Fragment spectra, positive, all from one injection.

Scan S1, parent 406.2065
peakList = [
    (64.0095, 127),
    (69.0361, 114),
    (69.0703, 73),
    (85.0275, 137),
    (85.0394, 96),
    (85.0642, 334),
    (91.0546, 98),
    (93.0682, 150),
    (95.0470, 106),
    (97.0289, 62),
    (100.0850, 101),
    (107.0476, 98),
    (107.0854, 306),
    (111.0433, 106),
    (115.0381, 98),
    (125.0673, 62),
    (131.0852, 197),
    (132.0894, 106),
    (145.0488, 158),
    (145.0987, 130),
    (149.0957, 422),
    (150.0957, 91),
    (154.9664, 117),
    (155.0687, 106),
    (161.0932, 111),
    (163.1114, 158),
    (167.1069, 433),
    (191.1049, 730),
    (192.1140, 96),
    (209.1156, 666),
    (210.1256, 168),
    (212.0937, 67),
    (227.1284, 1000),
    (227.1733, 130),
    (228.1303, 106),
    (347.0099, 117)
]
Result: Tentatively 12:4+3O fatty acyl hexoside, O=C(O)CC1CCC(=O)C1CC=CCCOC1OC(CO)C(O)C(O)C1O or a related isomer (C18H28O9, [M+NH4]+). Class: Fatty Acyls. Confidence 0.70. tR 5.5 min.
Structure candidates for C18H28O9 [M+NH4]+, most likely first: 12:4+3O fatty acyl hexoside, O=C(O)CC1CCC(=O)C1CC=CCCOC1OC(CO)C(O)C(O)C1O, p=0.33; beta-Glucopyranosyl-11-hydroxyjasmonic acid, CC(C=CCC1C(=O)CCC1CC(=O)O)OC1OC(CO)C(O)C(O)C1O, p=0.09; O=C(O)CC1CCC(=O)C1CC=CCCOC1C(CO)OC(O)C(O)C1O, p=0.06; CC(C=CCC1C(=O)CCC1CC(=O)O)OC1(O)C(CO)OCC(O)C1O, p=0.03; other, p=0.49
Peak assignments: 69.0703 C5H9+; 85.0275 C4H5O2+; 85.0642 C5H9O+; 91.0546 C7H7+; 97.0289 C5H5O2+; 107.0854 C8H11+; 111.0433 C6H7O2+; 115.0381 C5H7O3+; 131.0852 C10H11+; 145.0488 C6H9O4+; 149.0957 C10H13O+; 163.1114 C11H15O+; 167.1069 C10H15O2+; 210.1256 C12H18O3+•; 227.1284 C12H19O4+

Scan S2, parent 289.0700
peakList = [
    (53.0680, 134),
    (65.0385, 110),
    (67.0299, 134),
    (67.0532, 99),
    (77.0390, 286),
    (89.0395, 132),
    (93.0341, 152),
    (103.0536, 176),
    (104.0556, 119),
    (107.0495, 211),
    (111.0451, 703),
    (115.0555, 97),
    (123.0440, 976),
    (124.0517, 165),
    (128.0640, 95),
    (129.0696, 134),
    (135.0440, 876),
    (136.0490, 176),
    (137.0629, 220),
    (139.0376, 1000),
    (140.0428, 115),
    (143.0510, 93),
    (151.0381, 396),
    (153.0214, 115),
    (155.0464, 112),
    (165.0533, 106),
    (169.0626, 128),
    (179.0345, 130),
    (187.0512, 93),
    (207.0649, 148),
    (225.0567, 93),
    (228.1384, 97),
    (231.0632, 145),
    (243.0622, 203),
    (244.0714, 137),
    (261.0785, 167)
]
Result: C15H13O6+; most likely C15H12O6 as [M+H]+. No structure assigned. tR 6.0 min.

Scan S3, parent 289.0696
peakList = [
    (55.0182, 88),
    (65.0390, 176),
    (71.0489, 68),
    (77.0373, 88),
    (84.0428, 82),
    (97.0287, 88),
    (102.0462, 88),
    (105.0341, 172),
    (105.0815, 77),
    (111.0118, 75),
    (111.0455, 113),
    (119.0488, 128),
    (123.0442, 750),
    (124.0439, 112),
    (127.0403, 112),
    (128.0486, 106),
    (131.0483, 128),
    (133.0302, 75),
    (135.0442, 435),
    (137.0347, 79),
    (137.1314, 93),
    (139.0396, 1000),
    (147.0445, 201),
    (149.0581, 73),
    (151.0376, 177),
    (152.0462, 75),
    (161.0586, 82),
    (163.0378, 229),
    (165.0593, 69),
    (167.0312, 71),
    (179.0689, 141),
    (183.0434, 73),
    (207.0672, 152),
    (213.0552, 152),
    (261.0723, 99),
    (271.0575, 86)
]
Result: C15H13O6+; most likely C15H12O6 as [M+H]+. No structure assigned. A better scan would help confirm this. Confidence 0.71. tR 6.0 min.
Structure candidates for C15H12O6 [M+H]+, most likely first: O=C1c2cc(O)cc(O)c2OCC1c1ccc(O)c(O)c1, p=0.08; O=C1c2ccc(O)cc2OCC1c1cc(O)c(O)c(O)c1, p=0.07; Oc1ccc2c(c1)OC1c3c(O)cc(O)cc3OC2C1O, p=0.04; Dalbergioidin, O=C1c2c(O)cc(O)cc2OCC1c1ccc(O)cc1O, p=0.03; other, p=0.78
Peak assignments: 55.0182 C3H3O+; 65.0390 C5H5+; 71.0489 C4H7O+; 97.0287 C5H5O2+; 105.0341 C7H5O+; 119.0488 C8H7O+; 123.0442 C7H7O2+; 131.0483 C9H7O+; 135.0442 C8H7O2+; 139.0396 C7H7O3+; 147.0445 C9H7O2+; 161.0586 C10H9O2+; 163.0378 C9H7O3+; 183.0434 C12H7O2+; 213.0552 C13H9O3+ (C2H4O3 lost)

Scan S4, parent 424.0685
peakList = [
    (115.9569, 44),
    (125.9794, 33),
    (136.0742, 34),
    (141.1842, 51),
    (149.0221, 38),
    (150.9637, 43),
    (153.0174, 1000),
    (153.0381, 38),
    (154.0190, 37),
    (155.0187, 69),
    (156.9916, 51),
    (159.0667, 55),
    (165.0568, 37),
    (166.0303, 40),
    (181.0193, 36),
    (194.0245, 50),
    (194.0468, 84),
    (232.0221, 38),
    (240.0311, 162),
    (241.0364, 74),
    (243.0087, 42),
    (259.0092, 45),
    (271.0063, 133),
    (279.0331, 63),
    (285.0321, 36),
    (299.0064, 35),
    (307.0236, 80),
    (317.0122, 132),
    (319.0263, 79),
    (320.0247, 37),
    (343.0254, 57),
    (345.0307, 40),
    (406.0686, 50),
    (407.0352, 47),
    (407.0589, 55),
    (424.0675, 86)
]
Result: C18H18NO9S+; most likely C18H17NO9S as [M+H]+. No structure assigned. A better scan would help confirm this. Confidence 0.91. tR 5.6 min.
Structure candidates for C18H17NO9S [M+H]+, most likely first: NC(CSc1c(C2Oc3cc(O)cc(O)c3C(=O)C2O)ccc(O)c1O)C(=O)O (in silico), p=0.10; NC(CSc1cc(C2Oc3cc(O)cc(O)c3C(=O)C2O)cc(O)c1O)C(=O)O (in silico), p=0.03; other, p=0.87
Peak assignments: 153.0174 C7H5O4+; 155.0187 C3H7O7+; 240.0311 C10H10NO4S+; 259.0092 C9H7O9+; 279.0331 C13H11O5S+; 317.0122 C15H9O6S+; 319.0263 C15H11O6S+; 343.0254 C17H11O6S+ (CH7NO3 lost); 424.0675 precursor

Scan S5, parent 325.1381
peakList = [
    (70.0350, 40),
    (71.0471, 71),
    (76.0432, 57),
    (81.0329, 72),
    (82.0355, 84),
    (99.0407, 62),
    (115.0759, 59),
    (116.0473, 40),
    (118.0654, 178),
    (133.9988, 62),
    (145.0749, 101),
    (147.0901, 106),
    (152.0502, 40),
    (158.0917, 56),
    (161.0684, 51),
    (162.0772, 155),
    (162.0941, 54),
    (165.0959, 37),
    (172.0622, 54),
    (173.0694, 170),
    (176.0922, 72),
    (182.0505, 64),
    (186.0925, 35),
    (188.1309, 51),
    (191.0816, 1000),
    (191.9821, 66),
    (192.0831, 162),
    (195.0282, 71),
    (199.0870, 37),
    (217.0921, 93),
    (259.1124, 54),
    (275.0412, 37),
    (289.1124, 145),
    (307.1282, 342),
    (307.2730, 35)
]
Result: Tentatively Quinoxalinedione + 2Methyl +, Cc1cc2[nH]c(=O)c(=O)n(CC(O)C(O)C(O)CO)c2cc1C or a related isomer (C15H20N2O6, [M+H]+). Confidence 0.54. tR 5.7 min.
Structure candidates for C15H20N2O6 [M+H]+, most likely first: Quinoxalinedione + 2Methyl +, Cc1cc2[nH]c(=O)c(=O)n(CC(O)C(O)C(O)CO)c2cc1C, p=0.30; Cc1cc2[nH]c(=O)c(=O)n(C(O)C(O)C(O)CCO)c2cc1C (in silico), p=0.10; other, p=0.60
Peak assignments: 81.0329 C5H5O+; 115.0759 C6H11O2+; 118.0654 C8H8N+; 145.0749 C9H9N2+; 152.0502 C11H6N+; 176.0922 C7H14NO4+; 191.0816 C10H11N2O2+; 195.0282 C9H7O5+; 307.1282 C15H19N2O5+ (H2O lost)

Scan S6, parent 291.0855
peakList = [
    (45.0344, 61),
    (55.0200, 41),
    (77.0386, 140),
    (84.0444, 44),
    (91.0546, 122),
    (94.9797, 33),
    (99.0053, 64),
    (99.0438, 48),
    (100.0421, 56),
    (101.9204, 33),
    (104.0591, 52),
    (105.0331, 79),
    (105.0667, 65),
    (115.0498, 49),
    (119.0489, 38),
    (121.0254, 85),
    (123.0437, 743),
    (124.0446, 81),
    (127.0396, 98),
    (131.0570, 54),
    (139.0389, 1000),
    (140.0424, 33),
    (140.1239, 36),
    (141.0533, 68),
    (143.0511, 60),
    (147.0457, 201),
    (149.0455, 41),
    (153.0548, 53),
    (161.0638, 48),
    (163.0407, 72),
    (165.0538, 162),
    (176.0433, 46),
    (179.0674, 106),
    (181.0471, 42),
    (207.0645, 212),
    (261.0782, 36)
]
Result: [M+H]+ of C15H14O6, probably epicatechin, Oc1cc(O)c2c(c1)OC(c1ccc(O)c(O)c1)C(O)C2. Class: Flavonoids. Confidence 0.79. tR 5.5 min.
Structure candidates for C15H14O6 [M+H]+, most likely first: epicatechin, Oc1cc(O)c2c(c1)OC(c1ccc(O)c(O)c1)C(O)C2, p=0.79; other, p=0.21
Peak assignments: 45.0344 C2H5O+; 77.0386 C6H5+ phenyl; 91.0546 C7H7+ benzyl/tropylium; 99.0438 C5H7O2+; 105.0331 C7H5O+; 123.0437 C7H7O2+; 127.0396 C6H7O3+; 139.0389 C7H7O3+; 153.0548 C8H9O3+; 165.0538 C9H9O3+; 207.0645 C11H11O4+ (C4H4O2 lost)

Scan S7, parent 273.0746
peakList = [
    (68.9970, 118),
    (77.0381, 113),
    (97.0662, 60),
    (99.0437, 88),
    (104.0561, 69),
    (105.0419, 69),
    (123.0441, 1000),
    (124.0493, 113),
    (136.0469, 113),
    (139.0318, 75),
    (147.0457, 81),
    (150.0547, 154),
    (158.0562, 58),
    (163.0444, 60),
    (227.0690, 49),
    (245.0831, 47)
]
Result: Best ion formula, uncertain: C15H13O5+. A better scan would help confirm this. Confidence 0.88. tR 5.6 min.
Peak assignments: 68.9970 C3HO2+; 77.0381 C6H5+; 99.0437 C5H7O2+; 123.0441 C7H7O2+; 227.0690 C14H11O3+ (CH2O2 lost)

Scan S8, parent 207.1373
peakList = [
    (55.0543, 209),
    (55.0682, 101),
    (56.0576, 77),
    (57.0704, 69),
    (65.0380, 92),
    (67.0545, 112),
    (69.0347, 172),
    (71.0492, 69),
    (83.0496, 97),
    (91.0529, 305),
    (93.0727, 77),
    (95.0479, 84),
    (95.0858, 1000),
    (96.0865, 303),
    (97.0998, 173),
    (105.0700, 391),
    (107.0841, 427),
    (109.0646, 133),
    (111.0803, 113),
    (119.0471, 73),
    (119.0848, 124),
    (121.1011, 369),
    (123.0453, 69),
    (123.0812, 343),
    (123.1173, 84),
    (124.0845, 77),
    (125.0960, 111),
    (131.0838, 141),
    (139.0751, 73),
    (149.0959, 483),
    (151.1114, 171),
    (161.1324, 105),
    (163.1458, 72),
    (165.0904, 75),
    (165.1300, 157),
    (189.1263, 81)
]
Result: C13H19O2+; most likely C13H18O2 as [M+H]+. No structure assigned. Confidence 0.75. tR 5.7 min.
Structure candidates for C13H18O2 [M+H]+, most likely first: 4-Oxo-b-ionone, CC(=O)C=CC1=C(C)C(=O)CCC1(C)C, p=0.06; 3,5,5-trimethyl-4-[(E)-3-oxobut-1-enyl]cyclohex-3-en-1-one, CC(=O)C=CC1=C(C)CC(=O)CC1(C)C, p=0.04; other, p=0.90
Peak assignments: 55.0543 C4H7+; 57.0704 C4H9+; 65.0380 C5H5+; 67.0545 C5H7+; 71.0492 C4H7O+; 83.0496 C5H7O+; 95.0858 C7H11+; 105.0700 C8H9+; 109.0646 C7H9O+ (C6H10O lost); 111.0803 C7H11O+ (C6H8O lost); 119.0848 C9H11+ (C4H8O2 lost); 121.1011 C9H13+ (C4H6O2 lost); 123.0812 C8H11O+ (C5H8O lost); 123.1173 C9H15+ (C4H4O2 lost); 125.0960 C8H13O+ (C5H6O lost); 139.0751 C8H11O2+ (C5H8 lost); 149.0959 C10H13O+ (C3H6O lost); 151.1114 C10H15O+ (C3H4O lost); 161.1324 C12H17+ (CH2O2 lost); 165.0904 C10H13O2+ (C3H6 lost); 189.1263 C13H17O+ (H2O lost)

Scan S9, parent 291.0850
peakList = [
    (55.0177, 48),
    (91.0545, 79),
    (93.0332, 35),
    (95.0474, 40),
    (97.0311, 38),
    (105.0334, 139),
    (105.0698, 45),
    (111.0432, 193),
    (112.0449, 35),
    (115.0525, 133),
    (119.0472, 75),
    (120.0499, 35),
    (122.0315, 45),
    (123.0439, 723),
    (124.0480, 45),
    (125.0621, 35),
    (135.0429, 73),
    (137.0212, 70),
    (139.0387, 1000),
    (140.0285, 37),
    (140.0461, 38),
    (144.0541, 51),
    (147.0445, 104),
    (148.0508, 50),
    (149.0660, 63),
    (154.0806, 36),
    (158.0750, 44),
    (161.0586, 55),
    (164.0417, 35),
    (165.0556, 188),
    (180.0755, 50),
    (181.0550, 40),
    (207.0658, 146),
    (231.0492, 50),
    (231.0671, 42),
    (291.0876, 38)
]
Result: [M+H]+ of C15H14O6, probably epicatechin, Oc1cc(O)c2c(c1)OC(c1ccc(O)c(O)c1)C(O)C2. Class: Flavonoids. Confidence 0.78. tR 6.0 min.
Structure candidates for C15H14O6 [M+H]+, most likely first: epicatechin, Oc1cc(O)c2c(c1)OC(c1ccc(O)c(O)c1)C(O)C2, p=0.78; other, p=0.22
Peak assignments: 55.0177 C3H3O+; 91.0545 C7H7+ benzyl/tropylium; 105.0334 C7H5O+; 105.0698 C8H9+; 111.0432 C6H7O2+; 123.0439 C7H7O2+; 135.0429 C8H7O2+; 139.0387 C7H7O3+; 147.0445 C9H7O2+; 161.0586 C10H9O2+; 207.0658 C11H11O4+ (C4H4O2 lost); 291.0876 precursor

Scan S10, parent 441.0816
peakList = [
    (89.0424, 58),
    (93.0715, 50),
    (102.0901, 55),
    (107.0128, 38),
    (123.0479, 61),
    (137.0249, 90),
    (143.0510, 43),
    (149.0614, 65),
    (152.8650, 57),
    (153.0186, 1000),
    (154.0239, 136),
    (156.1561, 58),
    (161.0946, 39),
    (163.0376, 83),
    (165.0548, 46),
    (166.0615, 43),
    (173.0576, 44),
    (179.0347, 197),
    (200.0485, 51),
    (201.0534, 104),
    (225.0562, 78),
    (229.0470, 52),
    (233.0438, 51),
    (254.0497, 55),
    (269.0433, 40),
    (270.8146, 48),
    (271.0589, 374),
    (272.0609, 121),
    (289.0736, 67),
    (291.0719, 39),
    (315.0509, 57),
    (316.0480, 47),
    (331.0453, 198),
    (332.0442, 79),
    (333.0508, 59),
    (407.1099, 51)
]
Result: Best ion formula, uncertain: C16H13N10O4S+. Confidence 0.69. tR 5.6 min.
Peak assignments: 153.0186 C7H5O4+; 166.0615 C7H8N3O2+; 173.0576 C7H5N6+; 229.0470 C9H5N6O2+; 254.0497 C12H8N5S+; 315.0509 C10H7N10OS+; 331.0453 C10H7N10O2S+

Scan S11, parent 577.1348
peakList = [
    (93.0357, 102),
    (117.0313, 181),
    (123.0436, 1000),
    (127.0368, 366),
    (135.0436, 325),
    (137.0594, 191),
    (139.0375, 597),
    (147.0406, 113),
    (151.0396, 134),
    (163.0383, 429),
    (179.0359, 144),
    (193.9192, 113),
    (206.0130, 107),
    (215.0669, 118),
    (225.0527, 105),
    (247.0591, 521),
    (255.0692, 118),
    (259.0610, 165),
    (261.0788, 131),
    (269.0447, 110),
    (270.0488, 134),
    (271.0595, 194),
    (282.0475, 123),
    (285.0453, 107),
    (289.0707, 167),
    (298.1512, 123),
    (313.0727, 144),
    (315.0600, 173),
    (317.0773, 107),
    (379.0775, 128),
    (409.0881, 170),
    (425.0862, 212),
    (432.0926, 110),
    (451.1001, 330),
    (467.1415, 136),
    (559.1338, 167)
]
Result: Best ion formula, uncertain: C30H25O12+. A better scan would help confirm this. Confidence 0.84. tR 6.0 min.
Structure candidates for C30H24O12 [M+H]+, most likely first: Epicatechin-(2beta->7,4beta->6)-catechin, Oc1cc(O)c2c(c1)OC1(c3ccc(O)c(O)c3)Oc3cc4c(c(O)c3C2C1O)CC(O)C(c1ccc(O)c(O)c1)O4, p=0.10; other, p=0.90
Peak assignments: 123.0436 C7H7O2+; 135.0436 C8H7O2+; 137.0594 C8H9O2+; 151.0396 C8H7O3+; 163.0383 C9H7O3+; 247.0591 C13H11O5+; 259.0610 C14H11O5+; 269.0447 C15H9O5+; 271.0595 C15H11O5+; 285.0453 C8H13O11+; 289.0707 C15H13O6+; 425.0862 C22H17O9+; 451.1001 C24H19O9+

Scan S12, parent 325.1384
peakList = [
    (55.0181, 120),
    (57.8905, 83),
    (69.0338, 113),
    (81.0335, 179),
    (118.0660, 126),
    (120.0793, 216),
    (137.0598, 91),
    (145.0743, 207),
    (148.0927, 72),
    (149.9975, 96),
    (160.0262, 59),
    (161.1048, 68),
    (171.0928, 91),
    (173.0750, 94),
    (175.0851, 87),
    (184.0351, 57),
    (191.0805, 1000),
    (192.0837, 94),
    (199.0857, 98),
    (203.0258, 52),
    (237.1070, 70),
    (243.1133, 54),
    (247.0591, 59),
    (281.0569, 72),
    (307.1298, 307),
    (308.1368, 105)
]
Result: C15H21N2O6+; most likely C15H20N2O6 as [M+H]+. No structure assigned. Confidence 0.85. tR 5.7 min.
Structure candidates for C15H20N2O6 [M+H]+, most likely first: Quinoxalinedione + 2Methyl +, Cc1cc2[nH]c(=O)c(=O)n(CC(O)C(O)C(O)CO)c2cc1C, p=0.43; Cc1cc2[nH]c(=O)c(=O)n(C(O)C(O)C(O)CCO)c2cc1C (in silico), p=0.09; other, p=0.48
Peak assignments: 55.0181 C3H3O+; 69.0338 C4H5O+; 81.0335 C5H5O+; 137.0598 C8H9O2+; 191.0805 C10H11N2O2+; 199.0857 C12H11N2O+; 237.1070 C8H17N2O6+ (C7H4 lost); 243.1133 C14H15N2O2+ (CH6O4 lost); 247.0591 C13H11O5+ (C2H10N2O lost); 307.1298 C15H19N2O5+ (H2O lost); 308.1368 C15H20N2O5+•

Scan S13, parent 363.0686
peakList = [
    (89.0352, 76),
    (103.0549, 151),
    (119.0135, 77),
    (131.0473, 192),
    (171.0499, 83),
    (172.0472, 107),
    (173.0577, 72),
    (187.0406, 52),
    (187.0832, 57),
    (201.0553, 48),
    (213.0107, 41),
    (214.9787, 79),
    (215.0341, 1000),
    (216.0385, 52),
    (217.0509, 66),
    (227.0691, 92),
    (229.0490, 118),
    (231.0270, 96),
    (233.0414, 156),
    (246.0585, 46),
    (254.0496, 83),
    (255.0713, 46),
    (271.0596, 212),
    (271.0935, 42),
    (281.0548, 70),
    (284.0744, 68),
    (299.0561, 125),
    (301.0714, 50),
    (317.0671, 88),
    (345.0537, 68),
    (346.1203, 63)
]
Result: Best ion formula, uncertain: C17H15O9+. A better scan would help confirm this. Confidence 0.69. tR 5.8 min.
Peak assignments: 103.0549 C8H7+; 201.0553 C12H9O3+; 215.0341 C12H7O4+; 227.0691 C14H11O3+; 229.0490 C13H9O4+; 271.0596 C15H11O5+ (C2H4O4 lost); 299.0561 C16H11O6+ (CH2O2 + H2O lost); 301.0714 C16H13O6+ (CH2O3 lost)

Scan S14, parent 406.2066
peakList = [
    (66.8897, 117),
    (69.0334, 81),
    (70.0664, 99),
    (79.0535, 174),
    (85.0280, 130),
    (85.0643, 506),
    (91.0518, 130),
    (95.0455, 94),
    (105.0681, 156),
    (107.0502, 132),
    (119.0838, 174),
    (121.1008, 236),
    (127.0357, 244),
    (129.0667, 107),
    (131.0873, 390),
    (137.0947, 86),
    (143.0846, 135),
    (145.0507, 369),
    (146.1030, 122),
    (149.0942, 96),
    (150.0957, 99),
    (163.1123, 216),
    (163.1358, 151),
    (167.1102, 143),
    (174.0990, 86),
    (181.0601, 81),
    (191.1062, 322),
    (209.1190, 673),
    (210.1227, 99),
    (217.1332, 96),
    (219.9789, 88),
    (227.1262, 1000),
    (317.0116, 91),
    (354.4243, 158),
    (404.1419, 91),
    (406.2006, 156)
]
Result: Ion formula C18H32NO9+; adduct and structure open. tR 5.6 min.

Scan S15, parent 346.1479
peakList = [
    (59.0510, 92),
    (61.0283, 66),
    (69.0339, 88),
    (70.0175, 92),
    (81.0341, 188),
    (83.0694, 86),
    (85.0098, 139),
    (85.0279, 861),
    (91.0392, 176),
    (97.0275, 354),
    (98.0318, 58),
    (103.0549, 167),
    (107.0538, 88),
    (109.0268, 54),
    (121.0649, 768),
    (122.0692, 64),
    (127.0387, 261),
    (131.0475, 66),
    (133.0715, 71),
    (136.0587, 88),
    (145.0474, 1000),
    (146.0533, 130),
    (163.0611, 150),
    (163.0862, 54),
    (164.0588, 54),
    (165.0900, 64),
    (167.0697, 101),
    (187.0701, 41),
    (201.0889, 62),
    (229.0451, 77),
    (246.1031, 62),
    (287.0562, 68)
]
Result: C15H24NO8+; most likely C15H20O8 as [M+NH4]+. No structure assigned. A better scan would help confirm this. Confidence 0.88. tR 5.5 min.
Peak assignments: 61.0283 C2H5O2+; 69.0339 C4H5O+; 81.0341 C5H5O+; 85.0279 C4H5O2+; 91.0392 C3H7O3+; 97.0275 C5H5O2+; 103.0549 C8H7+; 121.0649 C8H9O+; 127.0387 C6H7O3+; 165.0900 C10H13O2+; 167.0697 C9H11O3+

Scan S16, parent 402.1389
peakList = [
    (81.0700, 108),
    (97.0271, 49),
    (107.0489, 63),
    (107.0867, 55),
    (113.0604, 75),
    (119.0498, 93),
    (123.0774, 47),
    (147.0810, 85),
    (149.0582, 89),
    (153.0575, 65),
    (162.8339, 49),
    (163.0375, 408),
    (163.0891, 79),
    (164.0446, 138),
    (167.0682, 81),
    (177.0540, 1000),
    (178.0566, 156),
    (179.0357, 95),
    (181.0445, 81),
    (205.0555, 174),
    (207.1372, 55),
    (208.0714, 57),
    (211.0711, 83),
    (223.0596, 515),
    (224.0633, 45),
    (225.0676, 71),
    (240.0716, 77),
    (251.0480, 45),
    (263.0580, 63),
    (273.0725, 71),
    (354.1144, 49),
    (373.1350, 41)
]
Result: C17H24NO10+; most likely C17H20O10 as [M+NH4]+. No structure assigned. A better scan would help confirm this. Confidence 0.76. tR 6.0 min.
Peak assignments: 81.0700 C6H9+; 107.0489 C7H7O+; 113.0604 C6H9O2+; 119.0498 C8H7O+; 147.0810 C10H11O+; 177.0540 C10H9O3+; 207.1372 C13H19O2+; 223.0596 C11H11O5+; 240.0716 C7H14NO8+

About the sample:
Organism: Nepenthes x ventrata
Instrument: Bruker Daltonics maXis series
Sample metadata: time: 72 h; method: concentrated injection, positive mode; extract: polar (methanol buffer); material: leaf blade; treatment: untreated (no prey)
Data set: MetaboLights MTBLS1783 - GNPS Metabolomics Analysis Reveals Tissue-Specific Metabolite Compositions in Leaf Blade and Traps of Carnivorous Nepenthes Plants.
